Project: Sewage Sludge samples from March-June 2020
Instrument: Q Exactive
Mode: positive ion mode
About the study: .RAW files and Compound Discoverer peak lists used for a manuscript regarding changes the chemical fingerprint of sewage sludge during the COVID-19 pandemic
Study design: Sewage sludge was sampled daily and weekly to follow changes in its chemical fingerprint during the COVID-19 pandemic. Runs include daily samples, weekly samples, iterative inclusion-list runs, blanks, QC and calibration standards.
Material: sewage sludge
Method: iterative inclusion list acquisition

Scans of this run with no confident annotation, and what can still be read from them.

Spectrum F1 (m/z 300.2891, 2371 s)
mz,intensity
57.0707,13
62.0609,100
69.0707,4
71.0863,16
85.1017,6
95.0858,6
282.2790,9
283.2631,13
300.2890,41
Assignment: [M+H]+ of C18H37NO2; probably Palmitoylethanolamide, CCCCCCCCCCCCCCCC(=O)NCCO or a near isomer. Class: Organonitrogen compounds.
Structure candidates for C18H37NO2 [M+H]+, most likely first: Palmitoylethanolamide, CCCCCCCCCCCCCCCC(=O)NCCO 0.87; none of these 0.13
Assigned peaks: 57.0707 = C4H9+; 62.0609 = C2H8NO+; 69.0707 = C5H9+; 71.0863 = C5H11+; 85.1017 = C6H13+; 95.0858 = C7H11+; 282.2790 = C18H36NO+; 283.2631 = C18H35O2+; 300.2890 = precursor

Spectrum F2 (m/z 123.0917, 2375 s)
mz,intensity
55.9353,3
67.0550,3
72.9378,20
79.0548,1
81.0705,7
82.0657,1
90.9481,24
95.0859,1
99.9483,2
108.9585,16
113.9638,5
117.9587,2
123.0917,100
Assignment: Reads as inorganic or metal-containing ion. A better scan would help confirm this.

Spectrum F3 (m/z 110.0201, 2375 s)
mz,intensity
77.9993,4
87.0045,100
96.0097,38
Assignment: Probably not a sample metabolite as such: magnesium adduct ion, MgC2H4N3O+.

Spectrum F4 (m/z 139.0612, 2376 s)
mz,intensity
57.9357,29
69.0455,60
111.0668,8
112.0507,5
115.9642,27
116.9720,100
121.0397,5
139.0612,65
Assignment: By mass alone: 112.0507 C4H6N3O+, 111.0668 C4H7N4+. No formula scored well. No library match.

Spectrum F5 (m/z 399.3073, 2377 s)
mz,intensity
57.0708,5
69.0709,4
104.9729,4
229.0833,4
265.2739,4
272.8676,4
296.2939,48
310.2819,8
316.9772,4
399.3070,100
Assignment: Ion formula C21H44NaO5+; adduct and structure open. Another ion of the same compound would help confirm this.

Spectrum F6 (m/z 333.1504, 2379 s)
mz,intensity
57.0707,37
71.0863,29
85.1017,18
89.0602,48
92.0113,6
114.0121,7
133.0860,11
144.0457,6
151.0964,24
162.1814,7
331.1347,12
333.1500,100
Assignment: By mass alone: 133.0860 C6H13O3+, 89.0602 C4H9O2+, 85.1017 C6H13+. Possible markers: 133.0860 (polyethylene glycol unit), 89.0602 (polyethylene glycol unit). No formula scored well. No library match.

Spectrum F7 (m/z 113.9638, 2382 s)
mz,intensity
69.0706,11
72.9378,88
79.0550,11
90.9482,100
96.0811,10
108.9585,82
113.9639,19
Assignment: Probably not a sample metabolite as such: iron adduct ion, FeC2H4NO+.

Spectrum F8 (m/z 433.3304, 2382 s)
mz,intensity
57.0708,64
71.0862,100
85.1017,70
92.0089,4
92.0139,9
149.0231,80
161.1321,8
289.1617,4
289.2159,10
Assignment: Likely formula C27H44O4 ([M+H]+, ion C27H45O4+). Class: Benzene and substituted derivatives.
Structure candidates for C27H44O4 [M+H]+, most likely first: CC(C)CCCCCCCOC(=O)c1ccccc1C(=O)OCCCCCCC(C)C 0.14; 2-O-decyl 1-O-nonyl benzene-1,2-dicarboxylate, CCCCCCCCCCOC(=O)c1ccccc1C(=O)OCCCCCCCCC 0.09; none of these 0.77
Assigned peaks: 57.0708 = C4H9+; 71.0862 = C5H11+; 85.1017 = C6H13+; 149.0231 = C8H5O3+; 161.1321 = C12H17+

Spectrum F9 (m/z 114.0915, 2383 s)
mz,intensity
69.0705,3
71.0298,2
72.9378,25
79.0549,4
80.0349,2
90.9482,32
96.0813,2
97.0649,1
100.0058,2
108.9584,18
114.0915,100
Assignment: Ion formula probably C6H12NO+.

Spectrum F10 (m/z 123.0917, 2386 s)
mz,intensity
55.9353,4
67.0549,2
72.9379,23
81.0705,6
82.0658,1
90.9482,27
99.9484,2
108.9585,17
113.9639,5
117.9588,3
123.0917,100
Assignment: Reads as inorganic or metal-containing ion. A better scan would help confirm this.

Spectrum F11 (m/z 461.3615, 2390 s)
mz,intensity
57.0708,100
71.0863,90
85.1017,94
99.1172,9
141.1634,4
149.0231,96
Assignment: Tentatively CC(C)CCCCCCCCOC(=O)c1ccccc1C(=O)OCCCCCCCC(C)C or a related isomer (C29H48O4, [M+H]+). Class: Benzene and substituted derivatives.
Structure candidates for C29H48O4 [M+H]+, most likely first: CC(C)CCCCCCCCOC(=O)c1ccccc1C(=O)OCCCCCCCC(C)C 0.16; 1-O-decyl 2-O-undecyl benzene-1,2-dicarboxylate, CCCCCCCCCCCOC(=O)c1ccccc1C(=O)OCCCCCCCCCC 0.08; CC(C)CCCCCCCCCCOC(=O)c1ccccc1C(=O)OCCCCCC(C)C 0.05; 1-O-decyl 2-O-(9-methyldecyl) benzene-1,2-dicarboxylate, CCCCCCCCCCOC(=O)c1ccccc1C(=O)OCCCCCCCCC(C)C 0.04; 2-O-(8-methylnonyl) 1-O-undecyl benzene-1,2-dicarboxylate, CCCCCCCCCCCOC(=O)c1ccccc1C(=O)OCCCCCCCC(C)C 0.03; none of these 0.64
Assigned peaks: 57.0708 = C4H9+; 71.0863 = C5H11+; 85.1017 = C6H13+; 99.1172 = C7H15+; 141.1634 = C10H21+; 149.0231 = C8H5O3+

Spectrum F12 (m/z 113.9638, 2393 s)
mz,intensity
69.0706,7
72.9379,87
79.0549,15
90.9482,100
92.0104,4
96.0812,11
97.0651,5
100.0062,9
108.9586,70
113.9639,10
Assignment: Probably not a sample metabolite as such: iron adduct ion, FeC2H4NO+.

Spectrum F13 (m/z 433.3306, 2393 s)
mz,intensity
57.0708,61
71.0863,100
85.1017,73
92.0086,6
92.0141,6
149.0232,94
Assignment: Likely formula C27H44O4 ([M+H]+, ion C27H45O4+).
Structure candidates for C27H44O4 [M+H]+, most likely first: CC(C)CCCCCCCOC(=O)c1ccccc1C(=O)OCCCCCCC(C)C 0.14; 2-O-decyl 1-O-nonyl benzene-1,2-dicarboxylate, CCCCCCCCCCOC(=O)c1ccccc1C(=O)OCCCCCCCCC 0.09; none of these 0.77
Assigned peaks: 57.0708 = C4H9+; 71.0863 = C5H11+; 85.1017 = C6H13+; 149.0232 = C8H5O3+

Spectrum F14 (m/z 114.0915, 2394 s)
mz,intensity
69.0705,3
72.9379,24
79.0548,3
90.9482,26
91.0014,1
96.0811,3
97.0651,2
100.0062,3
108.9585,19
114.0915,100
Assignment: Ion formula probably C6H12NO+.

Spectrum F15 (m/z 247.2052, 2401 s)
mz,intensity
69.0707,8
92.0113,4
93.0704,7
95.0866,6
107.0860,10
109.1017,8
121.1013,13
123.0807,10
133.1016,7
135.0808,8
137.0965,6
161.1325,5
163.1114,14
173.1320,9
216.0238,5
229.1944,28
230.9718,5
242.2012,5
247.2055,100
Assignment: Ion formula C17H27O+; adduct and structure open.
Structure candidates for C17H26O [M+H]+, most likely first: Acetylcedrene, CC(=O)C1=C(C)C2CC3(C1)C(C)CCC3C2(C)C 0.21; CC(C)=C(C)C1CC(=O)C2=CCCC(C)C2(C)C1 0.12; C=CC1(C)C(=O)CC23CC1C(C)(C)C2CCC3C 0.07; C=CC(=O)C1=C(C)CCC2C(C)(C)CCCC12C 0.06; CC1=CCC2(C)C3(C)CC(=O)C(C(C)C)C2(C)C13 0.04; none of these 0.50
Assigned peaks: 69.0707 = C5H9+; 93.0704 = C7H9+; 95.0866 = C7H11+; 107.0860 = C8H11+; 109.1017 = C8H13+; 121.1013 = C9H13+; 123.0807 = C8H11O+; 133.1016 = C10H13+; 135.0808 = C9H11O+; 137.0965 = C9H13O+; 161.1325 = C12H17+; 163.1114 = C11H15O+; 173.1320 = C13H17+; 247.2055 = precursor

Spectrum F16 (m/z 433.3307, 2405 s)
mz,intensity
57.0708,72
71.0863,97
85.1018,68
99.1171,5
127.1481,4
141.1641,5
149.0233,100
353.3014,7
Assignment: Likely formula C27H44O4 ([M+H]+, ion C27H45O4+). Class: Benzene and substituted derivatives.
Structure candidates for C27H44O4 [M+H]+, most likely first: CC(C)CCCCCCCOC(=O)c1ccccc1C(=O)OCCCCCCC(C)C 0.14; 2-O-decyl 1-O-nonyl benzene-1,2-dicarboxylate, CCCCCCCCCCOC(=O)c1ccccc1C(=O)OCCCCCCCCC 0.09; none of these 0.77
Assigned peaks: 57.0708 = C4H9+; 71.0863 = C5H11+; 85.1018 = C6H13+; 99.1171 = C7H15+; 127.1481 = C9H19+; 141.1641 = C10H21+; 149.0233 = C8H5O3+

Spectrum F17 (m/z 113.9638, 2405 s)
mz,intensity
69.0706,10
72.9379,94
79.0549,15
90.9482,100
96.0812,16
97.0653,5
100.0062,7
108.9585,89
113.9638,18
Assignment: Probably not a sample metabolite as such: iron adduct ion, FeC2H4NO+.

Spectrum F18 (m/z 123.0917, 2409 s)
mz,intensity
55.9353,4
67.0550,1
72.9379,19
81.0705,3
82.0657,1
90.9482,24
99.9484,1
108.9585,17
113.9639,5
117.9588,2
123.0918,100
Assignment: Reads as inorganic or metal-containing ion. A better scan would help confirm this.

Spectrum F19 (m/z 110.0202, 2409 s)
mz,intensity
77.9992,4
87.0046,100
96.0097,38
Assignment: Probably not a sample metabolite as such: magnesium adduct ion, MgC2H4N3O+.
